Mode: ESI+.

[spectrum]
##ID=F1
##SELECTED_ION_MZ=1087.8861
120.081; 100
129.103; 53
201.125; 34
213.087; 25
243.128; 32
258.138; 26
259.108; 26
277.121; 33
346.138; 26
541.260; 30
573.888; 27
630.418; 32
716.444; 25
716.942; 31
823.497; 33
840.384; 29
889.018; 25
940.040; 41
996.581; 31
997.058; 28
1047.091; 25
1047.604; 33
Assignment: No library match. No confident formula. Low-mass fragments fit 129.103 C6H13N2O+, 120.081 C8H10N+. Possible markers: 120.081 (phenylalanine immonium). Eluted at 7.0 min.

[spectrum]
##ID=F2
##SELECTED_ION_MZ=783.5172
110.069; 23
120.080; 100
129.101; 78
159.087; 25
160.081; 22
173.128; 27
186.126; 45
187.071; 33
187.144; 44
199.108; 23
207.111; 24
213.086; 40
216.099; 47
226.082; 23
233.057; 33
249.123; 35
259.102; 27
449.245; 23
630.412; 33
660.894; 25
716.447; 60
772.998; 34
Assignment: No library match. No confident formula. Eluted at 7.0 min.

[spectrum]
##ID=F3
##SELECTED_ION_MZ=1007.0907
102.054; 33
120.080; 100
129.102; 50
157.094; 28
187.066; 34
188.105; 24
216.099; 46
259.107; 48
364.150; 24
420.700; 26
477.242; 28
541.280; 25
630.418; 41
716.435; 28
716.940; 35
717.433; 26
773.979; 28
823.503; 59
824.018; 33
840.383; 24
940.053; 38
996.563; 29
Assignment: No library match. No confident formula. Low-mass fragments fit 120.080 C8H10N+, 102.054 C4H8NO2+. Possible markers: 120.080 (phenylalanine immonium). Eluted at 7.1 min.

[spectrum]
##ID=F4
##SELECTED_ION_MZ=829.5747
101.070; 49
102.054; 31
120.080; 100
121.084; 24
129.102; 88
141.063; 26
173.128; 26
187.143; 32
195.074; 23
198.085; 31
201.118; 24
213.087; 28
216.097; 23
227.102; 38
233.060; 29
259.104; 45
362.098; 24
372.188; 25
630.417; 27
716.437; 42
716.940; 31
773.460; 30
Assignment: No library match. No confident formula. Low-mass fragments fit 120.080 C8H10N+, 102.054 C4H8NO2+, 101.070 C4H9N2O+. Possible markers: 120.080 (phenylalanine immonium). Eluted at 7.1 min.

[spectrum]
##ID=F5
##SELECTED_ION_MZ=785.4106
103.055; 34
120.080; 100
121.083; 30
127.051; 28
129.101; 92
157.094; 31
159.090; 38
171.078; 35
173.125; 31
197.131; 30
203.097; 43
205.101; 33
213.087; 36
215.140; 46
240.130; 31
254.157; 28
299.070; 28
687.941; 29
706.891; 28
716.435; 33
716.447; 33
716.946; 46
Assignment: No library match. No confident formula. Low-mass fragments fit 103.055 C8H7+. Eluted at 7.2 min.

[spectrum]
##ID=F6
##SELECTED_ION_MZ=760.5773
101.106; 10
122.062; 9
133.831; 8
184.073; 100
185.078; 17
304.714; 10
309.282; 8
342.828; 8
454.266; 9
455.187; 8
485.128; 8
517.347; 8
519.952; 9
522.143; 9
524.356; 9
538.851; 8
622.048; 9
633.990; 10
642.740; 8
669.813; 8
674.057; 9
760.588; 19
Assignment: A weak lead: PC 34:1, C42H82NO8P, [M+H]+. A better scan would help confirm this. Eluted at 10.2 min.
Peak assignments: 184.073 = C5H15NO4P+ | 760.588 = precursor

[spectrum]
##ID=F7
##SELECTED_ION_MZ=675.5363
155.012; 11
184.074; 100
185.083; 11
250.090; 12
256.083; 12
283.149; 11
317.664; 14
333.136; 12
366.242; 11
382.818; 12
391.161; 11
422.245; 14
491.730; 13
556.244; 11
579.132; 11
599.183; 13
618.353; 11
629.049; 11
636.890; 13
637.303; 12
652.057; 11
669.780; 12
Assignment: Best ion formula, uncertain: C37H76N2O6P+. A better scan would help confirm this. Some main peaks are unassigned, so the spectrum may be mixed. Eluted at 11.9 min.

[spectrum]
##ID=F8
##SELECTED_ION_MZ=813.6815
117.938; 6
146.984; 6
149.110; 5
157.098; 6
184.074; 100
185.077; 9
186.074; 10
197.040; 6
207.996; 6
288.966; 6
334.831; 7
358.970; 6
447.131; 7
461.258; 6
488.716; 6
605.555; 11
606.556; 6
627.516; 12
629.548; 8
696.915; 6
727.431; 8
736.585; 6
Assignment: Probably SM 42:2;O2, C47H93N2O6P, as [M+H]+. Eluted at 12.6 min.
Peak assignments: 146.984 = C4H4O4P+ | 184.074 = C5H15NO4P+ | 606.556 = C35H77NO4P+ | 627.516 = C36H72N2O4P+ loss of C11H22O2

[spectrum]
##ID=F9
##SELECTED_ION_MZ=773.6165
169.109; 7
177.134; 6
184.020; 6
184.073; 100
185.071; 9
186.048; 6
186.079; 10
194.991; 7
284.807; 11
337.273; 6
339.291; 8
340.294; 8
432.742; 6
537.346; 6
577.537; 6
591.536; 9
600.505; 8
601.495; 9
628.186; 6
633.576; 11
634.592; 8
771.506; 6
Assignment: Best ion formula, uncertain: C43H86N2O7P+. Eluted at 13.2 min.
Peak assignments: 184.073 = C5H15NO4P+ | 337.273 = C21H37O3+ | 601.495 = C35H70O5P+ loss of C8H16N2O2 | 634.592 = C37H81NO4P+ loss of C6H5NO3

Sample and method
Organism: Homo sapiens
MS platform: maXis
Sample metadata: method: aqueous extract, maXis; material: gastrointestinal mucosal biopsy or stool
Dataset: Human dataset
